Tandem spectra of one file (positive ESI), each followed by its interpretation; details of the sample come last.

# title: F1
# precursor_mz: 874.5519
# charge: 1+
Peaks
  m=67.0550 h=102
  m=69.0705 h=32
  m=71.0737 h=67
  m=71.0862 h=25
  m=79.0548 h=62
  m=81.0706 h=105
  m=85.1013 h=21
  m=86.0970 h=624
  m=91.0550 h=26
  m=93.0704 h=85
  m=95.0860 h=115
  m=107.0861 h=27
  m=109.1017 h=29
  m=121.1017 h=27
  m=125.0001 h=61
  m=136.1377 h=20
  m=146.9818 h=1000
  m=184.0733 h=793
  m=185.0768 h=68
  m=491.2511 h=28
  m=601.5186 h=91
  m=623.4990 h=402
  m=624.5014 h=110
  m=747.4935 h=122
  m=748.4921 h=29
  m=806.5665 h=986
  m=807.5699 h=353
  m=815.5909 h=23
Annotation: Fragments with one fitting formula: 95.0860 C7H11+, 93.0704 C7H9+, 86.0970 C5H12N+, 81.0706 C6H9+, 79.0548 C6H7+, 67.0550 C5H7+. Retention time: 470 s.

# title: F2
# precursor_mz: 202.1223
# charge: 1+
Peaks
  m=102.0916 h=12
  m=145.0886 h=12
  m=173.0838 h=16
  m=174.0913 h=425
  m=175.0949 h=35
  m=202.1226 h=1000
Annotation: [M+H]+ of C13H15NO; best candidate, uncertain: 6-ethoxy-2,4-dimethylquinoline, CCOc1ccc2nc(C)cc(C)c2c1. (p = 0.66). Retention time: 471 s.
Annotated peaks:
- 202.1226 C13H16NO+ (precursor)
- 174.0913 C11H12NO+ loss of C2H4
Ranked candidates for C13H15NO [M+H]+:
- 6-ethoxy-2,4-dimethylquinoline, CCOc1ccc2nc(C)cc(C)c2c1: 66%
- none of these: 34%

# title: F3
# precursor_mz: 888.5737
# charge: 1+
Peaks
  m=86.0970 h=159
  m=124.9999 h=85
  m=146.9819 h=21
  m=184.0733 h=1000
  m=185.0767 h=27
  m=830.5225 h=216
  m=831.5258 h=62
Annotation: Likely the lipid PC 42:9;O2 (C50H82NO10P, [M+H]+). (p = 0.78). Retention time: 472 s.
Annotated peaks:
- 124.9999 C2H6O4P+
- 86.0970 C5H12N+

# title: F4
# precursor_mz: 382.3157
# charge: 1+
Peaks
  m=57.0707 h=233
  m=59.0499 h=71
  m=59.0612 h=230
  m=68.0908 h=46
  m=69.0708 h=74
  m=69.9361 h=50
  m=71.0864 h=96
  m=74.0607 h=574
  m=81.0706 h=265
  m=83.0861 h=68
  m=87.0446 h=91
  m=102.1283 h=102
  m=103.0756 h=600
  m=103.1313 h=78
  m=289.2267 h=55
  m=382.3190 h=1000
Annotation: Fragments with one fitting formula: 102.1283 C6H16N+, 87.0446 C4H7O2+, 83.0861 C6H11+, 81.0706 C6H9+, 74.0607 C3H8NO+, 71.0864 C5H11+, 69.0708 C5H9+, 59.0612 C2H7N2+, 59.0499 C3H7O+, 57.0707 C4H9+. Ranked ion formulas (unconfirmed): C20H40N5O2+ 0.26. Retention time: 469 s.

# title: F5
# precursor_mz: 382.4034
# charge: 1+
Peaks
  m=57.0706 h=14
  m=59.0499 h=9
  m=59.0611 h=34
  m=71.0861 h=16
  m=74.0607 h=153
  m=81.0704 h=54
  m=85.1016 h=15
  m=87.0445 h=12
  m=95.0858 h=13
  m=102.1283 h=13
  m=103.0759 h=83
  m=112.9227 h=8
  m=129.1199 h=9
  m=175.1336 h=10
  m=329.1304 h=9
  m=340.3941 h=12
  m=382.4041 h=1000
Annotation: C25H52NO+; most likely C25H51NO as [M+H]+. No structure assigned. Class: Carboxylic acids and derivatives. (p = 0.89). Retention time: 468 s.
Annotated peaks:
- 382.4041 C25H52NO+ (precursor)
- 340.3941 C23H50N+ loss of C2H2O
- 102.1283 C6H16N+
- 95.0858 C7H11+
- 85.1016 C6H13+
- 81.0704 C6H9+
- 74.0607 C3H8NO+
- 71.0861 C5H11+
- 59.0499 C3H7O+
- 57.0706 C4H9+

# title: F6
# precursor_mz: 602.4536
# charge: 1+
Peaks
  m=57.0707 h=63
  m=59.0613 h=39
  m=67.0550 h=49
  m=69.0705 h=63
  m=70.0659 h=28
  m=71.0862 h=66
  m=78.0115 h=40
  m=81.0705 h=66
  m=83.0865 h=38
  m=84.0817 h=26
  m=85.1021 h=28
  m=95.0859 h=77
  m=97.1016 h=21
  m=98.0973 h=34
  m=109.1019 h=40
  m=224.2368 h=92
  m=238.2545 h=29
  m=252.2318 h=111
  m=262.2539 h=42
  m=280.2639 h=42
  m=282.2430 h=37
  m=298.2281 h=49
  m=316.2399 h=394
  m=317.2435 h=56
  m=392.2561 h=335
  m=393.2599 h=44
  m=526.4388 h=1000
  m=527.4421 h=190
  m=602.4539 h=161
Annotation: Fragments with one fitting formula: 95.0859 C7H11+, 81.0705 C6H9+, 71.0862 C5H11+, 69.0705 C5H9+, 57.0707 C4H9+. Retention time: 466 s.

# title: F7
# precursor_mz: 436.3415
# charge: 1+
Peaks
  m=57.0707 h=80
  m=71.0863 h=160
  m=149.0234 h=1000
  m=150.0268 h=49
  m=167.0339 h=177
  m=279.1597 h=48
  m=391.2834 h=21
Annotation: C26H46NO4+; most likely C26H42O4 as [M+NH4]+. No structure assigned. Class: Benzene and substituted derivatives. (p = 0.93). Retention time: 469 s.
Annotated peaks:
- 279.1597 C16H23O4+
- 167.0339 C8H7O4+
- 149.0234 C8H5O3+
- 71.0863 C5H11+
- 57.0707 C4H9+
Ranked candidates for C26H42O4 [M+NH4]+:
- Dinonyl phthalate, CCCCCCCCCOC(=O)c1ccccc1C(=O)OCCCCCCCCC: 11%
- Octyl decyl phthalate, CCCCCCCCCCOC(=O)c1ccccc1C(=O)OCCCCCCCC: 5%
- 1-O-heptyl 2-O-undecyl benzene-1,2-dicarboxylate, CCCCCCCCCCCOC(=O)c1ccccc1C(=O)OCCCCCCC: 4%
- bis(2-ethylheptyl) benzene-1,2-dicarboxylate, CCCCCC(CC)COC(=O)c1ccccc1C(=O)OCC(CC)CCCCC: 3%
- none of these: 77%

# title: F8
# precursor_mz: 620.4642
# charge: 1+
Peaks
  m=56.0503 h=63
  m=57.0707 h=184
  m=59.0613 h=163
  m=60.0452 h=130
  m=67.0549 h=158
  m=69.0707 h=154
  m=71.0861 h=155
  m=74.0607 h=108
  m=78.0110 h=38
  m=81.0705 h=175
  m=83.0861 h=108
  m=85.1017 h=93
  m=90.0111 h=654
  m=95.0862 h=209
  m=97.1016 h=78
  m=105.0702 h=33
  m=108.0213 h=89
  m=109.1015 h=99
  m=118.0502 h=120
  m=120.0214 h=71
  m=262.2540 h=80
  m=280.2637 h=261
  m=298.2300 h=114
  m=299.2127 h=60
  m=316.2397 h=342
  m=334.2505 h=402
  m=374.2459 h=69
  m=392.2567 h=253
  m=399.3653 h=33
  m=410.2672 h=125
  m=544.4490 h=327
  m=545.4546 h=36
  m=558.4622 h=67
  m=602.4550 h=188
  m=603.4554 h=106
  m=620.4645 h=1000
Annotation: Losses from the precursor: H2O to 602.4550. Fragments with one fitting formula: 118.0502 C4H8NO3+, 109.1015 C8H13+, 105.0702 C8H9+, 97.1016 C7H13+, 95.0862 C7H11+, 85.1017 C6H13+, 83.0861 C6H11+, 81.0705 C6H9+, 74.0607 C3H8NO+, 71.0861 C5H11+, 69.0707 C5H9+, 67.0549 C5H7+, 60.0452 C2H6NO+, 59.0613 C2H7N2+, 57.0707 C4H9+, 56.0503 C3H6N+. Ranked ion formulas (unconfirmed): C35H62N3O6+ 0.32. Retention time: 468 s.

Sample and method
Organism: Homo sapiens
Study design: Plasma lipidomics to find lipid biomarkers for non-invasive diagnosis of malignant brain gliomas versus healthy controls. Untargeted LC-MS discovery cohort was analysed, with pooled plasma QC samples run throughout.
Material: plasma
Extract: chloroform/methanol (2:1)
Project: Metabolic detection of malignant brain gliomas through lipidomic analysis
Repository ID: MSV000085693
